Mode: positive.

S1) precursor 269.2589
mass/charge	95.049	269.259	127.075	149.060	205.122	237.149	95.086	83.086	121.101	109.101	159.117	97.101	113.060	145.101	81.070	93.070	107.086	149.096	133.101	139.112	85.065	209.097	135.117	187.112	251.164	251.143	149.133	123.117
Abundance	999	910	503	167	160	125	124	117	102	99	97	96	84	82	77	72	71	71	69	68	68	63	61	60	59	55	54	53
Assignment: Fragments with one fitting formula: 109.101 C8H13+, 97.101 C7H13+, 95.086 C7H11+, 83.086 C6H11+, 81.070 C6H9+. Retention time: 9.5 min.

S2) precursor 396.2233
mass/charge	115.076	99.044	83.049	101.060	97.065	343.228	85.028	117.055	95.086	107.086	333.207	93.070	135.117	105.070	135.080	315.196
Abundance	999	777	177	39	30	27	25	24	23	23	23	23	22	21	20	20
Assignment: Likely formula C17H30O9 ([M+NH4]+, ion C17H34NO9+). Retention time: 9.6 min.

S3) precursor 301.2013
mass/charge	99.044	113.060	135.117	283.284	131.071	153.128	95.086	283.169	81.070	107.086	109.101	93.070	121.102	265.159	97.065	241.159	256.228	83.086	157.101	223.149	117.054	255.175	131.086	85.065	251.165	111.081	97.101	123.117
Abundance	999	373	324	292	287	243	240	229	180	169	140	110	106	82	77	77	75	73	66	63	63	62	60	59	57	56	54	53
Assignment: Likely formula C16H28O5 ([M+H]+, ion C16H29O5+). Retention time: 9.7 min.

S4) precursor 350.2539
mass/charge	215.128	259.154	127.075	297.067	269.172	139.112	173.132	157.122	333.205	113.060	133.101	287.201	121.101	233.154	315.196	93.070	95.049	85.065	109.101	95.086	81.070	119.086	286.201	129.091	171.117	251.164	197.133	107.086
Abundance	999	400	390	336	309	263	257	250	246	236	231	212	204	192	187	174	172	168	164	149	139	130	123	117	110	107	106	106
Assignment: Ion formula C17H36NO6+; adduct and structure open. A better scan would help confirm this. Retention time: 9.5 min.

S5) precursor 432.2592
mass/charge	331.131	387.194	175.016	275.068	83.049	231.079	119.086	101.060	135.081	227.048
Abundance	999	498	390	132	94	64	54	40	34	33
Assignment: Fragments with one fitting formula: 119.086 C9H11+, 83.049 C5H7O+. Retention time: 9.6 min.

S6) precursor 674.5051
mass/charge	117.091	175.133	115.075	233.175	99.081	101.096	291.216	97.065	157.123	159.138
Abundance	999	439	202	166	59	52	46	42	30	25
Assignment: [M+NH4]+ of C33H68O12, probably PPG (11), CC(O)COC(C)COC(C)COC(C)COC(C)COC(C)COC(C)COC(C)COC(C)COC(C)COC(C)CO. Retention time: 9.6 min.
Chance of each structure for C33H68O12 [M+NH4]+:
- 0.71 PPG (11), CC(O)COC(C)COC(C)COC(C)COC(C)COC(C)COC(C)COC(C)COC(C)COC(C)COC(C)CO
- 0.29 none of these

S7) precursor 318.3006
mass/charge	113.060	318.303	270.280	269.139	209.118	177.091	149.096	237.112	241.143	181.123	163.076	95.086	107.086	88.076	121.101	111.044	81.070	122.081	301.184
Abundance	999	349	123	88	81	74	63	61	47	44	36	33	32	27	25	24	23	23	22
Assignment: Tentative composition C18H40NO3+. Retention time: 9.6 min.

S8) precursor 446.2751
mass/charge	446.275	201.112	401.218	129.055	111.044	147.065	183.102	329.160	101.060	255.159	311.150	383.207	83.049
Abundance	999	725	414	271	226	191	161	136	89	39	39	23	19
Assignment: Tentative composition C22H40NO8+. Retention time: 9.6 min.

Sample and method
Source given for the study: environmental samples
Instrument: Q Exactive
Material: reef water dissolved organic matter
Setting: coral reef
Dataset: Moorea2021 Diel PearlJam Recharge
